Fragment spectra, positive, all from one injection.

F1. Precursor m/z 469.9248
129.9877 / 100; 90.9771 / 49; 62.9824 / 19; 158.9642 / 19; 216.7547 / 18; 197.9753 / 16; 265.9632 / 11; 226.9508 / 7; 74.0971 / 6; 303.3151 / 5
Reads as inorganic or metal-containing ion. Eluted at 13.4 min.

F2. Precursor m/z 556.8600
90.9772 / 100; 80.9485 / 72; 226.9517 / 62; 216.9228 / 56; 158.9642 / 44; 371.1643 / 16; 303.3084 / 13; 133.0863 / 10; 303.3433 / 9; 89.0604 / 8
Reads as inorganic or metal-containing ion. Eluted at 13.4 min.

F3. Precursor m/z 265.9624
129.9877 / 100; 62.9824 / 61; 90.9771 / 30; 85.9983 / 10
Reads as inorganic or metal-containing ion. Eluted at 13.6 min.

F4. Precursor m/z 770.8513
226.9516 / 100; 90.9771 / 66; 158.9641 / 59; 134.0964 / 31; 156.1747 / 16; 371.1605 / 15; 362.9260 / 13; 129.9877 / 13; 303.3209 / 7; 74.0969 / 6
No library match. No formula scored well. Low-mass fragments fit 156.1747 C10H22N+, 134.0964 C9H12N+, 74.0969 C4H12N+. Eluted at 13.7 min.

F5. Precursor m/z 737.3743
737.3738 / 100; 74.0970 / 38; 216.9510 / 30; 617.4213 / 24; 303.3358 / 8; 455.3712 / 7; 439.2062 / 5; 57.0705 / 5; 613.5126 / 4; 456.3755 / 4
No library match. No formula scored well. Low-mass fragments fit 74.0970 C4H12N+, 57.0705 C4H9+. Eluted at 13.7 min.

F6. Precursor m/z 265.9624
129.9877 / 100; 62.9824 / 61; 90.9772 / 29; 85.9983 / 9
Reads as inorganic or metal-containing ion. Eluted at 13.4 min.

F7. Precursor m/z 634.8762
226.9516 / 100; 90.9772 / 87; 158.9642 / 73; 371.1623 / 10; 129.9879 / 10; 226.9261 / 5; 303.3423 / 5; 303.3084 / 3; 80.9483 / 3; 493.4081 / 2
Reads as inorganic or metal-containing ion. Eluted at 13.6 min.

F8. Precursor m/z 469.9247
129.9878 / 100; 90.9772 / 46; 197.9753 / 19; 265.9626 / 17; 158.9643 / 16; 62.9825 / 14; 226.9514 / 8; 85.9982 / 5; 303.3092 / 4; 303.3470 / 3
Reads as inorganic or metal-containing ion. Eluted at 13.6 min.

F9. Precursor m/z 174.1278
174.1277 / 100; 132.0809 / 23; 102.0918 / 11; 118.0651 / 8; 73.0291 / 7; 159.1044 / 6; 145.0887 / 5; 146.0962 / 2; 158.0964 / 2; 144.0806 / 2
[M+H]+ of C12H15N, probably 2,2,4-Trimethyl-1,2-dihydroquinoline, CC1=CC(C)(C)Nc2ccccc21. Likely class: Quinolines and derivatives. Eluted at 13.6 min.
Ranked candidates for C12H15N [M+H]+: 0.76 2,2,4-Trimethyl-1,2-dihydroquinoline, CC1=CC(C)(C)Nc2ccccc21; 0.24 none of these
Fragment ions: 118.0651 = C8H8N+ loss of C4H8; 132.0809 = C9H10N+ loss of C3H6; 144.0806 = C10H10N+ loss of C2H6; 145.0887 = C10H11N+•; 146.0962 = C10H12N+ loss of C2H4; 158.0964 = C11H12N+ loss of CH4; 159.1044 = C11H13N+•; 174.1277 = C12H16N+ (precursor)

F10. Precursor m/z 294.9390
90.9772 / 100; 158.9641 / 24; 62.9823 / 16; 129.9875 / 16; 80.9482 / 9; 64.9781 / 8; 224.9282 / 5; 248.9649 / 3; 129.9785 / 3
Reads as inorganic or metal-containing ion. Eluted at 13.4 min.

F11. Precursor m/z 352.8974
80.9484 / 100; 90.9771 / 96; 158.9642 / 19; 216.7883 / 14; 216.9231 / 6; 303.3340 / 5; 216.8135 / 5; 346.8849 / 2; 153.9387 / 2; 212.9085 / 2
Reads as inorganic or metal-containing ion. Eluted at 13.5 min.

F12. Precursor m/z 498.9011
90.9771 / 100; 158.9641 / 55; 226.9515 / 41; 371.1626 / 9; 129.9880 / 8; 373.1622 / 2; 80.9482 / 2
Likely salt cluster ion: C7H3O10F6Na6+. Eluted at 13.7 min.

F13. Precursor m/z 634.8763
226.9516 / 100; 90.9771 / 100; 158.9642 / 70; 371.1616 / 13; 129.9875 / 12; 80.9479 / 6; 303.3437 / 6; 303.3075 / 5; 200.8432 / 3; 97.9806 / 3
Reads as inorganic or metal-containing ion. Eluted at 13.3 min.

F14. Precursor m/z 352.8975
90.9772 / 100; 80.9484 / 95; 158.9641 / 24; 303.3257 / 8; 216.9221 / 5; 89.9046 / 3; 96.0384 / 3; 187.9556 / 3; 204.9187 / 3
Reads as inorganic or metal-containing ion. Eluted at 13.6 min.

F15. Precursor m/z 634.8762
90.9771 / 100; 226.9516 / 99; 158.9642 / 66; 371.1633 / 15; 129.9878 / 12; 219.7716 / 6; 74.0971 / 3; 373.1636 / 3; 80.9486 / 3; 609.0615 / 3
Reads as inorganic or metal-containing ion. Eluted at 13.5 min.

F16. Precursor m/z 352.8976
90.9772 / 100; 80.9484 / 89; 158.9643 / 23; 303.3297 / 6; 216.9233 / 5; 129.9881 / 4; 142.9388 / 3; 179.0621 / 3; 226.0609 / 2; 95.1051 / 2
Reads as inorganic or metal-containing ion. Eluted at 13.3 min.

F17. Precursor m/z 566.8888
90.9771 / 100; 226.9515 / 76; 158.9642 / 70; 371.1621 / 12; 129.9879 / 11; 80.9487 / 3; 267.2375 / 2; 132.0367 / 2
Reads as inorganic or metal-containing ion. Eluted at 13.4 min.

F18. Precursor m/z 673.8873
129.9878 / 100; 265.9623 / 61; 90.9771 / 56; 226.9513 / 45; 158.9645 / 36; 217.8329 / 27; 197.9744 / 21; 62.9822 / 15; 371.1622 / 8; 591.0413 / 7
Reads as inorganic or metal-containing ion. Eluted at 13.6 min.

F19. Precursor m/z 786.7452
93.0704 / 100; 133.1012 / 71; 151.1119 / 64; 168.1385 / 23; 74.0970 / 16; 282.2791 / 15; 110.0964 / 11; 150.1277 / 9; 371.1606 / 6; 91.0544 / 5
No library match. No formula scored well. Low-mass fragments fit 168.1385 C10H18NO+, 151.1119 C10H15O+, 150.1277 C10H16N+, 133.1012 C10H13+, 110.0964 C7H12N+, 93.0704 C7H9+, 74.0970 C4H12N+. Eluted at 13.6 min.

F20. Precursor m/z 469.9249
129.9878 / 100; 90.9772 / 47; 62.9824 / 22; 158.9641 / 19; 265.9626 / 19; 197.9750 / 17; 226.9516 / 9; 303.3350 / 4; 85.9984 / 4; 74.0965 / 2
Reads as inorganic or metal-containing ion. Eluted at 13.7 min.

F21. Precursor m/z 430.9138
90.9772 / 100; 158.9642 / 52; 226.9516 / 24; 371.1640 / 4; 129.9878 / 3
Likely salt cluster ion: C6H6O12Na7+. Eluted at 13.6 min.

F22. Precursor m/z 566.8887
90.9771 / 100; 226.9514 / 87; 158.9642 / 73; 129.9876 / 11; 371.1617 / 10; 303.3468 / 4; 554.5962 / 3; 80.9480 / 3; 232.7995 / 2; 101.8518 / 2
Reads as inorganic or metal-containing ion. Eluted at 13.6 min.

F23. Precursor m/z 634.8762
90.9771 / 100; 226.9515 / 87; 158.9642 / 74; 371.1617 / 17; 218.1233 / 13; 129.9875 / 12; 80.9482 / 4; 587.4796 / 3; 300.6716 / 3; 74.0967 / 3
Reads as inorganic or metal-containing ion. Eluted at 13.4 min.

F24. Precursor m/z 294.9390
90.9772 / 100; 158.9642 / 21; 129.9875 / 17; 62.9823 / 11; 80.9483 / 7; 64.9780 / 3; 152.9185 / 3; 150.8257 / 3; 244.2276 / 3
Reads as inorganic or metal-containing ion. Eluted at 13.7 min.

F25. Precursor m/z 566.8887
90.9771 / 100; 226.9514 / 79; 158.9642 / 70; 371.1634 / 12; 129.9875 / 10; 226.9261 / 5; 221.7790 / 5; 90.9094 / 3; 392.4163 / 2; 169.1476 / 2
Reads as inorganic or metal-containing ion. Eluted at 13.7 min.

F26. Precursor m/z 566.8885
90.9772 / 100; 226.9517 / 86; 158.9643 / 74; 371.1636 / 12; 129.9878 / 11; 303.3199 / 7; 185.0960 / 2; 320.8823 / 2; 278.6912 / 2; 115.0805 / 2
Reads as inorganic or metal-containing ion. Eluted at 13.5 min.

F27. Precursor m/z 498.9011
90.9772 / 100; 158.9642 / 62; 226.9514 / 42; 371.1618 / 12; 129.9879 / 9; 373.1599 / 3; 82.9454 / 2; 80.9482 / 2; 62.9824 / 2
Likely salt cluster ion: C7H3O10F6Na6+. Eluted at 13.5 min.

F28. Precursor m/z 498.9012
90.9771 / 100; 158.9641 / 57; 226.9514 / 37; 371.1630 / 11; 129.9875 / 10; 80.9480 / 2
Likely salt cluster ion: C7H3O10F6Na6+. Eluted at 13.4 min.

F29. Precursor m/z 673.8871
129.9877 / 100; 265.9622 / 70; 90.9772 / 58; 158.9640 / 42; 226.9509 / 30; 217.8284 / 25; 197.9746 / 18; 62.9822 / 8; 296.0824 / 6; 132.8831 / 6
Reads as inorganic or metal-containing ion. Eluted at 13.5 min.

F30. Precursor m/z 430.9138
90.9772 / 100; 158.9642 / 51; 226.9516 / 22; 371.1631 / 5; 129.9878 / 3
Likely salt cluster ion: C6H6O12Na7+. Eluted at 13.4 min.

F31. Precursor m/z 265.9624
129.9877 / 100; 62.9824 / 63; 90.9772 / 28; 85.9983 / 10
Reads as inorganic or metal-containing ion. Eluted at 13.5 min.

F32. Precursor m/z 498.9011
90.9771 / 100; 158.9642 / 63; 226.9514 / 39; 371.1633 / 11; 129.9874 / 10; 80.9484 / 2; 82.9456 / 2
Likely salt cluster ion: C7H3O10F6Na6+. Eluted at 13.6 min.

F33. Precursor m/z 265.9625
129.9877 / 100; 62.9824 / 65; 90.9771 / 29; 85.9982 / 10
Reads as inorganic or metal-containing ion. Eluted at 13.3 min.

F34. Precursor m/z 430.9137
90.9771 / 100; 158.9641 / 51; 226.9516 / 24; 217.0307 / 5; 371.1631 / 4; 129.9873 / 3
Likely salt cluster ion: C6H6O12Na7+. Eluted at 13.5 min.

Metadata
Source given for the study: environmental samples
Acquired on: Q Exactive HF
Preparation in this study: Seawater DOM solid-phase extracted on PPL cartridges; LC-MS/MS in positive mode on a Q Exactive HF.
Setting: incubation experiment E3
Method: LC-MS/MS positive mode, Q Exactive HF
Material: seawater dissolved organic matter
Extract: PPL solid-phase extraction
Data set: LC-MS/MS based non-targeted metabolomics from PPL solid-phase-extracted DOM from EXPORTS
